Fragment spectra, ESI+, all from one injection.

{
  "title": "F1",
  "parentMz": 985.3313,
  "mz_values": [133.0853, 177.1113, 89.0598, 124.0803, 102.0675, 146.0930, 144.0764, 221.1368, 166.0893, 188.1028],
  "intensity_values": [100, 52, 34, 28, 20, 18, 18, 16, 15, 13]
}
Fragments with one fitting formula: 89.0598 C4H9O2+. No confident formula. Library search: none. Eluted at 293 s.

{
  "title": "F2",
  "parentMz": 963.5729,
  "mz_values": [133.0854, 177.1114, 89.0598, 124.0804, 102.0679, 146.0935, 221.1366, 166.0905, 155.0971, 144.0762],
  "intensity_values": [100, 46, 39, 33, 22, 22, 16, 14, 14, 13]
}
Fragments with one fitting formula: 89.0598 C4H9O2+. No confident formula. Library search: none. Eluted at 293 s.

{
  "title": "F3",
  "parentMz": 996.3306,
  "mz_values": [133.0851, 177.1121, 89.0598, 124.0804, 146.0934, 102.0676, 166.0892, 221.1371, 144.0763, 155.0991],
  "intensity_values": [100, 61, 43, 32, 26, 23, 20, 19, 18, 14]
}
Fragments with one fitting formula: 89.0598 C4H9O2+. No confident formula. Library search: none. Eluted at 294 s.

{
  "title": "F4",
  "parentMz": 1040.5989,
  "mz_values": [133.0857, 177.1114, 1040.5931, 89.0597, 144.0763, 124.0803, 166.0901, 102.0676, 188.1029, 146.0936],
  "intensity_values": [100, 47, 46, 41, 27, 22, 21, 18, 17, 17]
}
Fragments with one fitting formula: 89.0597 C4H9O2+. No confident formula. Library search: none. Eluted at 295 s.

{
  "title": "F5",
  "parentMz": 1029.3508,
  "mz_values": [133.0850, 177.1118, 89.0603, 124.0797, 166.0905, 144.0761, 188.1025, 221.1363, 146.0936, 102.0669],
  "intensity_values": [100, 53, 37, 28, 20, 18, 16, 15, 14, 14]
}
No confident formula. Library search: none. Eluted at 295 s.

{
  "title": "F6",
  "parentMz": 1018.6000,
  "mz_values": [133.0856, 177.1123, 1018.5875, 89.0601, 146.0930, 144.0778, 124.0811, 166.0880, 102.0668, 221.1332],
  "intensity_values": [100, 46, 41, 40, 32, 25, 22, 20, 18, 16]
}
No confident formula. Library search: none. Eluted at 295 s.

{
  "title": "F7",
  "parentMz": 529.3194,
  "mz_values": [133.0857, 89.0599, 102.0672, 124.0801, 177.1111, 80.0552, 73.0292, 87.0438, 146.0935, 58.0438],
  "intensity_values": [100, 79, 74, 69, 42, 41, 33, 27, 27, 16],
  "assignment": ["", "C4H9O2+", "", "", "", "", "C3H5O2+", "C4H7O2+", "", ""]
}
Best ion formula, uncertain: C24H49O12+. This ion alone may not settle the call. Eluted at 296 s.

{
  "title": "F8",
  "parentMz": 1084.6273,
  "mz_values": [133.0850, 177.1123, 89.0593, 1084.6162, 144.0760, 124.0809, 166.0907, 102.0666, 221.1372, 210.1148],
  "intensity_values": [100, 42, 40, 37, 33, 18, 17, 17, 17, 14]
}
Fragments with one fitting formula: 89.0593 C4H9O2+. No confident formula. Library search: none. Eluted at 297 s.

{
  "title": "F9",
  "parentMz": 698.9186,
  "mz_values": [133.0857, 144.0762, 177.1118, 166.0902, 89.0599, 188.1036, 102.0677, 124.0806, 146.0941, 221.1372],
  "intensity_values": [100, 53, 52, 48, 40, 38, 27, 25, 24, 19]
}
Fragments with one fitting formula: 89.0599 C4H9O2+. No confident formula. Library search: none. Eluted at 299 s.

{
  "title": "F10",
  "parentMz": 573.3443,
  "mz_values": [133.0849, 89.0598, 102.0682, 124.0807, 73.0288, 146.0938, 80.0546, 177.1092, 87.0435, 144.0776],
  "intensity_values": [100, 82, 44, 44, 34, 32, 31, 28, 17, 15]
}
Fragments with one fitting formula: 89.0598 C4H9O2+, 87.0435 C4H7O2+, 73.0288 C3H5O2+. No confident formula. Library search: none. Eluted at 299 s.

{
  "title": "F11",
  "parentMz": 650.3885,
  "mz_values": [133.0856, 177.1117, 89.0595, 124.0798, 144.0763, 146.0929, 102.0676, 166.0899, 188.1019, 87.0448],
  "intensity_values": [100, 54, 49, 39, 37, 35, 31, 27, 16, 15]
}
Fragments with one fitting formula: 89.0595 C4H9O2+. No confident formula. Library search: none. Eluted at 301 s.

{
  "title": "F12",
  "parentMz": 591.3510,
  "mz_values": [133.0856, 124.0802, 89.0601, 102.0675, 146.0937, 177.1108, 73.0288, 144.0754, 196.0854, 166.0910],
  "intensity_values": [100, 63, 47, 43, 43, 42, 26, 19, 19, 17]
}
Fragments with one fitting formula: 73.0288 C3H5O2+. No confident formula. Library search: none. Eluted at 302 s.

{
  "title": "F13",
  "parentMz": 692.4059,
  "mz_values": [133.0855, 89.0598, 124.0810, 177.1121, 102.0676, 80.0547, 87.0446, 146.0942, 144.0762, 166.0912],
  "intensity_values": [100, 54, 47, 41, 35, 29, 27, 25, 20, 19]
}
Fragments with one fitting formula: 89.0598 C4H9O2+. No confident formula. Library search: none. Eluted at 305 s.

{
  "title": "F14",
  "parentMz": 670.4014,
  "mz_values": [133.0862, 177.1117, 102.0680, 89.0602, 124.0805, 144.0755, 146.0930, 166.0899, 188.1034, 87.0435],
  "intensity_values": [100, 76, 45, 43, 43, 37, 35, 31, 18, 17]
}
Fragments with one fitting formula: 87.0435 C4H7O2+. No confident formula. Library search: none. Eluted at 305 s.

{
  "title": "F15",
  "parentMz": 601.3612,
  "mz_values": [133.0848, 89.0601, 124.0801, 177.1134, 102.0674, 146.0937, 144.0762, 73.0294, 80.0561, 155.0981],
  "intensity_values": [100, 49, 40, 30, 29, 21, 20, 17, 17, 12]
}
No confident formula. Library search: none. Eluted at 306 s.

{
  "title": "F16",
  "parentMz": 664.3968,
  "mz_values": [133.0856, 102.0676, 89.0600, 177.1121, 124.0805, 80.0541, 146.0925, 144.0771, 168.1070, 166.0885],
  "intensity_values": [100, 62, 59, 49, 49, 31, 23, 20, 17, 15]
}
Fragments with one fitting formula: 89.0600 C4H9O2+. No confident formula. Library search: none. Eluted at 306 s.

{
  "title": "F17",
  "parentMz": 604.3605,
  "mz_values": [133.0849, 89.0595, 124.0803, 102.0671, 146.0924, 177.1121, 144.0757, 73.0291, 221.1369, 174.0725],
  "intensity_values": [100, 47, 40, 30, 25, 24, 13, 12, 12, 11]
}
Fragments with one fitting formula: 89.0595 C4H9O2+. No confident formula. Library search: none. Eluted at 307 s.

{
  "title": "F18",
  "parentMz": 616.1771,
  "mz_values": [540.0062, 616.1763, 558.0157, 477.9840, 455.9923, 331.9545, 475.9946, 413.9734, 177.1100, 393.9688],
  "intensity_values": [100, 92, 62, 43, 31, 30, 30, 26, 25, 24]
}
No confident formula. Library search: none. Eluted at 320 s.

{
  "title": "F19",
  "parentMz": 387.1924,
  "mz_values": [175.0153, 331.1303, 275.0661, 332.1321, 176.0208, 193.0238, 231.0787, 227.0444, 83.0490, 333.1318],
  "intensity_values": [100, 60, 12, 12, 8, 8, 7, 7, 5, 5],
  "assignment": ["C6H8O4P+", "C15H24O6P+ (C4H8 lost)", "", "", "", "", "", "", "C5H7O+", ""]
}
Best ion formula, uncertain: C19H32O6P+. Eluted at 334 s.
Candidates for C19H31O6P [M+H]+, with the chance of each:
  CC(C)(C)c1ccc(OP2(=O)OCC(CO)(CO)CO2)c(C(C)(C)C)c1 (in silico): 18%
  not listed: 82%

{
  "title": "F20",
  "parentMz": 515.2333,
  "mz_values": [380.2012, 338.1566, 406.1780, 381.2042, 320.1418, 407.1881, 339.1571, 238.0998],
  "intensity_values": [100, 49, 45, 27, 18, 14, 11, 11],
  "assignment": ["", "", "C28H24NO2+ (C3H8FNO2 lost)", "", "C24H18N+ (C7H14FNO4 lost)", "", "", "C13H15FO3+•"]
}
Ion C31H32FN2O4+, likely [M+H]+ of C31H31FN2O4; structure open. Eluted at 335 s.
Candidates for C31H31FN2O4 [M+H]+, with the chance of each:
  CC(C)c1c(C(=O)Nc2ccc(O)cc2)c(-c2ccccc2)c(-c2ccc(F)cc2)n1CCCCC(=O)O (in silico): 16%
  not listed: 84%

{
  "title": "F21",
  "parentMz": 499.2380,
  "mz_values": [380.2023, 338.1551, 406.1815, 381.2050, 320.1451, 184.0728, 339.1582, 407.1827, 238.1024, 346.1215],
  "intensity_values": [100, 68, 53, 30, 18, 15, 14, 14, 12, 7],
  "assignment": ["C24H27FNO2+ (C7H5NO lost)", "C21H21FNO2+ (C10H11NO lost)", "C25H25FNO3+ (C6H7N lost)", "", "", "", "", "", "C16H13FN+", ""]
}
[M+H]+ of C31H31FN2O3, probably CC(C)c1c(C(=O)Nc2ccccc2)c(-c2ccccc2)c(-c2ccc(F)cc2)n1CCCCC(=O)O. Likely class: Pyrroles. Eluted at 382 s.
Candidates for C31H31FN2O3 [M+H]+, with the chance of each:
  CC(C)c1c(C(=O)Nc2ccccc2)c(-c2ccccc2)c(-c2ccc(F)cc2)n1CCCCC(=O)O: 74%
  not listed: 26%

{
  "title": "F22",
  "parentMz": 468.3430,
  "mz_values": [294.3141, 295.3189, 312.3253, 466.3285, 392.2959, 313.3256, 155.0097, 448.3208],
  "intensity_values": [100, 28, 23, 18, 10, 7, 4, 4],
  "assignment": ["C20H40N+ (C3H11O6P lost)", "", "C20H42NO+ (C3H9O5P lost)", "", "", "", "C3H8O5P+", ""]
}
Likely the lipid LPE O-18:0 (C23H50NO6P, [M+H]+). Eluted at 404 s.

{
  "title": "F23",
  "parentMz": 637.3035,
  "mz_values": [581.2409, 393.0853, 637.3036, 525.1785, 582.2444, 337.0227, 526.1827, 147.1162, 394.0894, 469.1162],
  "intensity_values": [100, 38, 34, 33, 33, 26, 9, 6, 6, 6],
  "assignment": ["C29H43O8P2+ (C4H8 lost)", "C15H23O8P2+", "C33H51O8P2+ precursor", "C25H35O8P2+ (C8H16 lost)", "", "C11H15O8P2+", "", "C11H15+", "", "C21H27O8P2+ (C12H24 lost)"]
}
Best ion formula, uncertain: C33H51O8P2+. Eluted at 475 s.
Candidates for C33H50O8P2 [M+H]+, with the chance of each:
  CC(C)(C)c1ccc(OP2(=O)OCC3(CO2)COP(=O)(Oc2ccc(C(C)(C)C)cc2C(C)(C)C)OC3)c(C(C)(C)C)c1: 47%
  not listed: 53%

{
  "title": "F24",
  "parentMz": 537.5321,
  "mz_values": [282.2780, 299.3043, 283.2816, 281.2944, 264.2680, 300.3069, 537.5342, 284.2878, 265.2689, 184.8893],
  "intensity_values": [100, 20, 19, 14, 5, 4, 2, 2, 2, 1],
  "assignment": ["C18H36NO+", "C18H39N2O+", "", "C18H37N2+", "C18H34N+", "", "C34H69N2O2+ precursor", "", "", ""]
}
[M+H]+ of C34H68N2O2; a weak lead is N-[2-(hexadecanoylamino)ethyl]hexadecanamide, CCCCCCCCCCCCCCCC(=O)NCCNC(=O)CCCCCCCCCCCCCCC or something close to it. Likely class: Fatty Acyls. Eluted at 582 s.
Candidates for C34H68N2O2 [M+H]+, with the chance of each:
  N-[2-(hexadecanoylamino)ethyl]hexadecanamide, CCCCCCCCCCCCCCCC(=O)NCCNC(=O)CCCCCCCCCCCCCCC: 68%
  not listed: 32%

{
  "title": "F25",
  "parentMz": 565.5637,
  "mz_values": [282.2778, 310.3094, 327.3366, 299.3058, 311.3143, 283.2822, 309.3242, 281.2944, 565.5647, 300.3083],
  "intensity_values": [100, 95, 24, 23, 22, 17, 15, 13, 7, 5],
  "assignment": ["C18H36NO+", "C20H40NO+", "C20H43N2O+", "C18H39N2O+", "", "", "", "C18H37N2+", "C36H73N2O2+ precursor", ""]
}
Likely N-[2-(hexadecanoylamino)ethyl]octadecanamide, CCCCCCCCCCCCCCCCCC(=O)NCCNC(=O)CCCCCCCCCCCCCCC or a close isomer (C36H72N2O2, [M+H]+). Likely class: Fatty Acyls. Eluted at 607 s.
Candidates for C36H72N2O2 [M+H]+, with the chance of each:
  N-[2-(hexadecanoylamino)ethyl]octadecanamide, CCCCCCCCCCCCCCCCCC(=O)NCCNC(=O)CCCCCCCCCCCCCCC: 73%
  not listed: 27%

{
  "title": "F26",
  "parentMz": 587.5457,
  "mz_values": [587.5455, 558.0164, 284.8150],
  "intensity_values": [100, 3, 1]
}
The ion is C36H72N2NaO2+. This ion alone may not settle the call. Eluted at 609 s.

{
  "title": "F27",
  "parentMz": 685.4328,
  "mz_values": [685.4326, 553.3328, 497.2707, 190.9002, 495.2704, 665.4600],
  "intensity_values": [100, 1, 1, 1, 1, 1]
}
Best ion formula, uncertain: C42H63NaO4P+. This ion alone may not settle the call. Eluted at 625 s.

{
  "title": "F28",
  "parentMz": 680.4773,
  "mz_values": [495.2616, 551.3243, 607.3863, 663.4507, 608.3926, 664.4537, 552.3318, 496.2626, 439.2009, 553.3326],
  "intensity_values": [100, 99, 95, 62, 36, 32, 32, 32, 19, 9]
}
Best ion formula, uncertain: C42H67NO4P+. A better scan would help confirm this. Eluted at 626 s.

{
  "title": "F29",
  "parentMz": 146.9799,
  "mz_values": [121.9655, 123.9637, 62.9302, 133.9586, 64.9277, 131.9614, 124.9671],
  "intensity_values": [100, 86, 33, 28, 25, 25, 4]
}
Reads as inorganic or metal-containing ion. Eluted at 729 s.

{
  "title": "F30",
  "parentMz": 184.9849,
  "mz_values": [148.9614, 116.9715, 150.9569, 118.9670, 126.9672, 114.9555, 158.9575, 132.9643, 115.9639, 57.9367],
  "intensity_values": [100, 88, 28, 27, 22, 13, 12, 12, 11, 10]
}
Reads as inorganic or metal-containing ion. Eluted at 732 s.

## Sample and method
Organism or sample type: Homo sapiens
MS platform: impact
This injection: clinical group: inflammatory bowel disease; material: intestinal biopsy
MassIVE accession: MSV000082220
